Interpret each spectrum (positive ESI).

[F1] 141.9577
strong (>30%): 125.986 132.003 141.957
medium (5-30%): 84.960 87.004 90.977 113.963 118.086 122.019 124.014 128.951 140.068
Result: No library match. No formula scored well. Losses from the precursor: CO to 113.963. RT 25 s.

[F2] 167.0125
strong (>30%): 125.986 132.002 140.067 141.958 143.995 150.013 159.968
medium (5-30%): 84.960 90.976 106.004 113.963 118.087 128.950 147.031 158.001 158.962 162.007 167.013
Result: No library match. No formula scored well. RT 90 s.

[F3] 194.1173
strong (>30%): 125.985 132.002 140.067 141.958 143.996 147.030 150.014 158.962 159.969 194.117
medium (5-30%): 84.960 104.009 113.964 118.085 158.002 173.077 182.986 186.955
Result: Best ion formula, uncertain: C11H16NO2+. Possibly formed in the source. Much of the strong signal is not assigned to this ion. RT 115 s.

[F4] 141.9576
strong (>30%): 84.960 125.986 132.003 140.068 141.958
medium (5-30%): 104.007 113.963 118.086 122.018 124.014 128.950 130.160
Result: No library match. No formula scored well. Losses from the precursor: CO to 113.963. RT 135 s.

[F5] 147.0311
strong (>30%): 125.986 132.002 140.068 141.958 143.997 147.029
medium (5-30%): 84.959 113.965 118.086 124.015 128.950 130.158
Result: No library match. No formula scored well. RT 175 s.

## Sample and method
MS platform: maXis
Run type: blank
Method: C18 RP-UHPLC, Bruker maXis Impact
Study: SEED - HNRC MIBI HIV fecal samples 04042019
Keywords: CMI, SEED, HIV, fecal, Human
